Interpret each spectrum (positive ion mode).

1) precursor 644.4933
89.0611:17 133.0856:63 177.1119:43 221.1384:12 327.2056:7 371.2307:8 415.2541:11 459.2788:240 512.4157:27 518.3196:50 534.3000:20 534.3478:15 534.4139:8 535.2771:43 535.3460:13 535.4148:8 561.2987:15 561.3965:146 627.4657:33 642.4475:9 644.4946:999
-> Likely formula C32H66O11 ([M+NH4]+, ion C32H70NO11+). Likely class: Organooxygen compounds. This scan alone may not settle the call. tR 1.6 min.
Annotated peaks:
- 644.4946 C32H70NO11+ (precursor)
- 627.4657 C32H67O11+
- 459.2788 C20H43O11+
- 415.2541 C18H39O10+
- 221.1384 C10H21O5+
- 177.1119 C8H17O4+
- 133.0856 C6H13O3+
Structure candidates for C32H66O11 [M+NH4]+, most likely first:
- CCCCCCCCCCCCOCCOCCOCCOCCOCCOCCOCCOCCOCCOCCO, p=0.21
- CCCCCCCCCCC(C)OCCOCCOCCOCCOCCOCCOCCOCCOCCOCCO (in silico), p=0.04
- CC(C)CC(C)CC(CC(C)C)OCCOCCOCCOCCOCCOCCOCCOCCOCCOCCO, p=0.03
- none of these, p=0.72

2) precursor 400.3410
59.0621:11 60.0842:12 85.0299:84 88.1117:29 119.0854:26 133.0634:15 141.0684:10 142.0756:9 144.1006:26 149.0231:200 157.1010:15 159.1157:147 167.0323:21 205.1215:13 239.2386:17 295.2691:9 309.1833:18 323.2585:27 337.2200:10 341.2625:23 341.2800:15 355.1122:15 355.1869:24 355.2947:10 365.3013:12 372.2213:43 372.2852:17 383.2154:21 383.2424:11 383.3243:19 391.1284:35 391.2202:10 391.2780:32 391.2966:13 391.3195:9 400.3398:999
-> Best ion formula, uncertain: C23H46NO4+. tR 1.5 min.

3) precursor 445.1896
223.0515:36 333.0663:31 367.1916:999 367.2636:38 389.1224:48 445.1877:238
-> Candidate ion formulas, none certain: C22H29N4O4S+ (score 0.19, explains 69%). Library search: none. tR 1.6 min.

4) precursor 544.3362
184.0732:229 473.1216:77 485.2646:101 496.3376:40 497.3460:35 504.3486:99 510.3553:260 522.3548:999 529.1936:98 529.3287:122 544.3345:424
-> The ion is C26H52NNaO7P+. Some main peaks are unassigned, so the spectrum may be mixed. tR 1.7 min.

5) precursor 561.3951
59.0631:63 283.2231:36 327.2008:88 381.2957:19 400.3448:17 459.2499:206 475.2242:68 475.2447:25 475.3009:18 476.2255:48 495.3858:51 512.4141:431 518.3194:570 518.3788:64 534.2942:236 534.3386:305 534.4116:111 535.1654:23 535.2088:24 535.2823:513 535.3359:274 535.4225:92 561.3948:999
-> Best ion formula, uncertain: C28H58NaO9+. This ion alone may not settle the call. Some main peaks are unassigned, so the spectrum may be mixed. tR 1.6 min.

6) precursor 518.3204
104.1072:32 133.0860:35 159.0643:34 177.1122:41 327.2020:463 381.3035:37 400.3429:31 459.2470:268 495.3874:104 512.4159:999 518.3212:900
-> The ion is C24H50NNaO7P+. tR 1.6 min.

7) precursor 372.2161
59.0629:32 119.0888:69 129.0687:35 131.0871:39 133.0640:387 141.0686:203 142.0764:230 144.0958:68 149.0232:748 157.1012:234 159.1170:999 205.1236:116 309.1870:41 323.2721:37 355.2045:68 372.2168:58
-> Likely formula C22H26O4 ([M+NH4]+, ion C22H30NO4+). This scan alone may not settle the call. tR 1.5 min.
Annotated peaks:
- 372.2168 C22H30NO4+ (precursor)
- 205.1236 C13H17O2+
- 159.1170 C12H15+
- 157.1012 C12H13+
- 149.0232 C8H5O3+
- 133.0640 C9H9O+

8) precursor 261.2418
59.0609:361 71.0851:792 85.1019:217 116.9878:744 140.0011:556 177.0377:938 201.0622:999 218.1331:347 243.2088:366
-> Best ion formula, uncertain: C15H33O3+. tR 1.6 min.

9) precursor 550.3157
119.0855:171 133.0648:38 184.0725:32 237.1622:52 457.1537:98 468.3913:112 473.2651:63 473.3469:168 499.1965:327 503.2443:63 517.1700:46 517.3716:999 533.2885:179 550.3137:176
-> Losses from the precursor: NH3 to 533.2885. Low-mass fragments fit 119.0855 C9H11+. Formula: undetermined. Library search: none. tR 1.6 min.

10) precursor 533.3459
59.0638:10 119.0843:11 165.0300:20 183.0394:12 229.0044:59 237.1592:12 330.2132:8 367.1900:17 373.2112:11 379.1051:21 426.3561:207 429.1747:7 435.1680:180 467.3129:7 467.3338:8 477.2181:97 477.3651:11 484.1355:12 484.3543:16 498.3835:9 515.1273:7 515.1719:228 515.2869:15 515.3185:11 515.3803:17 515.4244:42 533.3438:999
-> Best ion formula, uncertain: C26H54KO8+. This ion alone may not settle the call. tR 1.6 min.

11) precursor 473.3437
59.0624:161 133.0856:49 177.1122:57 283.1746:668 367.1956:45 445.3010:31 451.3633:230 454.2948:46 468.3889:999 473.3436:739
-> Best ion formula, uncertain: C24H50NaO7+. tR 1.6 min.

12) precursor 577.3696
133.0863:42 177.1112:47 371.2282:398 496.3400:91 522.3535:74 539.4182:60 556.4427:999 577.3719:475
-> Best ion formula, uncertain: C28H58KO9+. This ion alone may not settle the call. Some main peaks are unassigned, so the spectrum may be mixed. tR 1.5 min.

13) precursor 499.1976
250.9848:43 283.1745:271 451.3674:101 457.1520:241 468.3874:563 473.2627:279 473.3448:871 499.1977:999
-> Best ion formula, uncertain: C22H38NaO7P2+. This ion alone may not settle the call. Some main peaks are unassigned, so the spectrum may be mixed. tR 1.6 min.

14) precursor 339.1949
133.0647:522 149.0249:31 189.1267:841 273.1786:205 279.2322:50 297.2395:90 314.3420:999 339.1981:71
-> Best ion formula, uncertain: C22H27O3+. tR 1.5 min.
Annotated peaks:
- 339.1981 C22H27O3+ (precursor)
- 189.1267 C13H17O+
- 133.0647 C9H9O+

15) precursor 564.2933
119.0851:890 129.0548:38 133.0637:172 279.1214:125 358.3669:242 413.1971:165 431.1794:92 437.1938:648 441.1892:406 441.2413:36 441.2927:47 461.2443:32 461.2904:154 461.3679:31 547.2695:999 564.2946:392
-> Losses from the precursor: NH3 to 547.2695. Low-mass fragments fit 119.0851 C9H11+. Formula: undetermined. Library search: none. tR 1.5 min.

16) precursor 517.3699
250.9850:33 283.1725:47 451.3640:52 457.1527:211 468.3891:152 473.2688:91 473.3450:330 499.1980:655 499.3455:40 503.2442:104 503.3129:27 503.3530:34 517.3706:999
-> Likely formula C26H54O8 ([M+Na]+, ion C26H54NaO8+). tR 1.6 min.

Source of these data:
Sample origin: Mus musculus
Material: retinal tissue
Genotype: Abca1/Abcg1 double knockout, cone specific
Time: 1 year old
Data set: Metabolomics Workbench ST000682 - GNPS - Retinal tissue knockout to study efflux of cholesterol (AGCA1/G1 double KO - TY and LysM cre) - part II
Tags: Metabolomics Workbench, ST000682, MS analysis
